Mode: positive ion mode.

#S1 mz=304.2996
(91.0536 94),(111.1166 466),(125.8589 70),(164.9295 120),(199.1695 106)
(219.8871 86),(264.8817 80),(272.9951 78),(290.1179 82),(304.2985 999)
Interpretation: Formula candidates: C21H38N+ 0.18. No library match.

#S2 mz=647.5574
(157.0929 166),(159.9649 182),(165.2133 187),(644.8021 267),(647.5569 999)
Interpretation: The ion is C39H76NaO5+. This ion alone may not settle the call.

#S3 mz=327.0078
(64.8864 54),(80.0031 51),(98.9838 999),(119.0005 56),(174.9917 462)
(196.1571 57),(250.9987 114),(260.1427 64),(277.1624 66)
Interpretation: Best ion formula, uncertain: C9H19Cl3O4P+. Estimated probability 0.80.
Possible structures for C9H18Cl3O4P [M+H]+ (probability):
0.38 Tris(2-chloropropyl) phosphate, CC(Cl)COP(=O)(OCC(C)Cl)OCC(C)Cl
0.17 Tris(1-chloro-2-propyl)phosphate, CC(CCl)OP(=O)(OC(C)CCl)OC(C)CCl
0.06 bis(1-chloropropan-2-yl) 2-chloropropyl phosphate, CC(Cl)COP(=O)(OC(C)CCl)OC(C)CCl
0.04 1-chloropropan-2-yl bis(2-chloropropyl) phosphate, CC(Cl)COP(=O)(OCC(C)Cl)OC(C)CCl
0.04 Tris(3-chloropropyl) phosphate, O=P(OCCCCl)(OCCCCl)OCCCCl
0.31 something else

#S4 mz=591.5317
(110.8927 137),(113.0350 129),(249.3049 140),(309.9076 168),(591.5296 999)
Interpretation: The ion is C36H72NaO4+. This ion alone may not settle the call.

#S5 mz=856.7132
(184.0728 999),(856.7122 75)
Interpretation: C50H99NO7P+; most likely C50H98NO7P as [M+H]+. No structure assigned. Likely class: Glycerophospholipids. Estimated probability 0.87.

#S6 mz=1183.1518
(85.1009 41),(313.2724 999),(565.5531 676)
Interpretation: Best ion formula, uncertain: C74H152NO8+.

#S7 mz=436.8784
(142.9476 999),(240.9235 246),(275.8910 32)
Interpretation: Reads as salt cluster ion (C4H11O12P2Na2K2+). Estimated probability 0.70.

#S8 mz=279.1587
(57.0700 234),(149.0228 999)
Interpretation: Fragments: 149.0228 C8H5O3+, 57.0700 C4H9+. Tentatively Dibutyl phthalate, CCCCOC(=O)c1ccccc1C(=O)OCCCC or a related isomer (C16H22O4, [M+H]+). Estimated probability 0.52.
Possible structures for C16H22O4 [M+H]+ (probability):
0.52 Dibutyl phthalate, CCCCOC(=O)c1ccccc1C(=O)OCCCC
0.15 Diisobutyl phthalate, CC(C)COC(=O)c1ccccc1C(=O)OCC(C)C
0.33 something else

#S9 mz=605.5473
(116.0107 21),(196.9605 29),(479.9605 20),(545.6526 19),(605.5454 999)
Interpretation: Best ion formula, uncertain: C37H74NaO4+. This ion alone may not settle the call.

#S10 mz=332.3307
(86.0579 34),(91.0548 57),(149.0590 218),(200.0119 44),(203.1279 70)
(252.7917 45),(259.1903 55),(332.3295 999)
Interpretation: Best ion formula, uncertain: C23H42N+.

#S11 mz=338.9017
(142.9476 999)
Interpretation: Reads as salt cluster ion (C4H8O8PNa2K2+). This scan alone may not settle the call. Estimated probability 0.72.

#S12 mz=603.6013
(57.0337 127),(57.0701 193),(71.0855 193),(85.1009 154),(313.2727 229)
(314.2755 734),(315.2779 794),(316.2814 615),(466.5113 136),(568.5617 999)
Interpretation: Precursor loses H2O + NH3 to 568.5617. No confident formula. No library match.

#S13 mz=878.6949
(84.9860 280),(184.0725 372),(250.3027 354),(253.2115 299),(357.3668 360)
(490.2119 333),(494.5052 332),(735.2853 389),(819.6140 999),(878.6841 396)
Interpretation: Best ion formula, uncertain: C50H98NNaO7P+. This ion alone may not settle the call.

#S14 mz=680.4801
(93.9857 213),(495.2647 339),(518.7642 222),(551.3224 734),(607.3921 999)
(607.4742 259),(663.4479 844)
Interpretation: Best ion formula, uncertain: C42H67NO4P+. The call may need more than this one scan.

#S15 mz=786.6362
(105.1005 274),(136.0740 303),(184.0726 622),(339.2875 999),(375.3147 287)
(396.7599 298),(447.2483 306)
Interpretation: Peaks explained: 447.2483 C22H40O7P+, 339.2875 C21H39O3+, 184.0726 C5H15NO4P+. Best ion formula, uncertain: C45H89NO7P+. Estimated probability 0.80.

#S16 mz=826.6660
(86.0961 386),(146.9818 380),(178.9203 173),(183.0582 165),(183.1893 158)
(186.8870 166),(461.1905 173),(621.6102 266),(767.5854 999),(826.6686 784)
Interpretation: No confident formula. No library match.

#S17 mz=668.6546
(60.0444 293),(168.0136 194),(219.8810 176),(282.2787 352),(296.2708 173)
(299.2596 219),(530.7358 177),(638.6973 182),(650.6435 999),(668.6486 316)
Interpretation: Precursor loses H2O to 650.6435. Peaks explained: 650.6435 C42H84NO3+, 282.2787 C18H36NO+, 60.0444 C2H6NO+. Tentatively the lipid Cer 42:0;O3 (C42H85NO4, [M+H]+). Estimated probability 0.64.

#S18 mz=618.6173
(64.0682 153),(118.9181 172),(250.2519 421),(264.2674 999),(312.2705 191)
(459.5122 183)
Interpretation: Main product ions: 264.2674 C18H34N+, 250.2519 C17H32N+. Best ion formula, uncertain: C41H80NO2+. Likely class: Sphingolipids. Estimated probability 0.76.

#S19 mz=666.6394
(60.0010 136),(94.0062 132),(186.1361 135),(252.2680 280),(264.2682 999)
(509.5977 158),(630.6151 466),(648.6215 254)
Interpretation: Precursor loses 2 H2O to 630.6151. Main product ions: 630.6151 C42H80NO2+, 264.2682 C18H34N+. Tentatively the lipid Cer 42:1;O3 (C42H83NO4, [M+H]+). Estimated probability 0.58.

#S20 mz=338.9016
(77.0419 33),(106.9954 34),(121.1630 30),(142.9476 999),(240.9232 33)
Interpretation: Likely inorganic or metal-containing ion. Estimated probability 0.65.

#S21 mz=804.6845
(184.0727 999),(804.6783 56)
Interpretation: C46H95NO7P+; most likely C46H94NO7P as [M+H]+. No structure assigned. This scan alone may not settle the call. Estimated probability 0.83.

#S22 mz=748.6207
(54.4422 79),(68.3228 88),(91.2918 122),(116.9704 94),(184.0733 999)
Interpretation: Likely the lipid PC O-34:0 (C42H86NO7P, [M+H]+). This scan alone may not settle the call. Estimated probability 0.71.

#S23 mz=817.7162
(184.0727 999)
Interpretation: Likely the lipid SM 42:0;O2 (C47H97N2O6P, [M+H]+). Estimated probability 0.90.

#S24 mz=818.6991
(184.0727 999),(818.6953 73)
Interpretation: Likely the lipid PC O-39:0 (C47H96NO7P, [M+H]+). Estimated probability 0.81.

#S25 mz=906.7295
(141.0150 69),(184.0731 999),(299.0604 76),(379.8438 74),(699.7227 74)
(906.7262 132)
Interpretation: C54H101NO7P+; most likely C54H100NO7P as [M+H]+. No structure assigned. Likely class: Glycerophospholipids. Estimated probability 0.81.

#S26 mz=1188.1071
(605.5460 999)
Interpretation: Best ion formula, uncertain: C74H148NaO8+. This ion alone may not settle the call. Some main peaks are unassigned, so the spectrum may be mixed.

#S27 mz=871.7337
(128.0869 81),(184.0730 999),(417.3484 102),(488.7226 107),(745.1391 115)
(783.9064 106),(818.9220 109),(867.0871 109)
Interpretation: Best ion formula, uncertain: C51H101NO7P+. The selected precursor is its M+1 isotope peak. Estimated probability 0.79.

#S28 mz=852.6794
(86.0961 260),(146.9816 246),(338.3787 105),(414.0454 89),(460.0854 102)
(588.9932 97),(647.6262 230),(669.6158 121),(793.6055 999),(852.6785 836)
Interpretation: Precursor loses C3H9N to 793.6055. Peaks explained: 793.6055 C45H87NaO7P+, 146.9816 C2H5NaO4P+, 86.0961 C5H12N+. C48H96NNaO7P+; most likely C48H96NO7P as [M+Na]+. No structure assigned. Likely class: Glycerophospholipids. Estimated probability 0.73.

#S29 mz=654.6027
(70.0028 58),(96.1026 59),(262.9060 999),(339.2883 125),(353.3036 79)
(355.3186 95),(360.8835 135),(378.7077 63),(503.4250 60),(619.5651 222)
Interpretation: Precursor loses H2O + NH3 to 619.5651. Main product ions: 619.5651 C40H75O4+, 355.3186 C22H43O3+, 353.3036 C22H41O3+, 339.2883 C21H39O3+. The ion is C40H80NO5+. Some main peaks are unassigned, so the spectrum may be mixed.

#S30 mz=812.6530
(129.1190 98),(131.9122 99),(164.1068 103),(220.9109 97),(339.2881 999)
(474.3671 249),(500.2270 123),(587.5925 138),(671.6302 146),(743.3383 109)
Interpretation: Precursor loses C2H8NO4P to 671.6302. Likely the lipid PE O-42:3 (C47H90NO7P, [M+H]+). Estimated probability 0.71.

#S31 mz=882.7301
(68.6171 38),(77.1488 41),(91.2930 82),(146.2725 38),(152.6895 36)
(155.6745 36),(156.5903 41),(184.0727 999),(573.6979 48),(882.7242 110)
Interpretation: Likely the lipid PC O-44:3 (C52H100NO7P, [M+H]+). This scan alone may not settle the call. Estimated probability 0.75.

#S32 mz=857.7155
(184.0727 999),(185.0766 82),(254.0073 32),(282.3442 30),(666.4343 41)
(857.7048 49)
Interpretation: Likely the lipid PC O-42:2 (C50H98NO7P, [M+H]+). The selected precursor is its M+1 isotope peak. Estimated probability 0.78.

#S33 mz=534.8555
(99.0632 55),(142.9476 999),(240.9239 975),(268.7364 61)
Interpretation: Reads as salt cluster ion (C4H4O12F6P2Na5+). Estimated probability 0.69.

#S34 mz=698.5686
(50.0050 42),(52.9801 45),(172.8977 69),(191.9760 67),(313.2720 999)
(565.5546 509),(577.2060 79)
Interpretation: Formula candidates: C44H76NO5+ 0.12. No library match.

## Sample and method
Species: Homo sapiens
Instrument: Thermo Q Exactive Orbitrap
Sample metadata: extract: butanol-methanol 1:1; genotype: empty vector control; strain: CWR22res; material: prostate cancer cells; condition: CWR22res_EV; chromatography: Reversed phase; Acquity CSH C18 (100 x 2.1mm, 1.7um)
Title: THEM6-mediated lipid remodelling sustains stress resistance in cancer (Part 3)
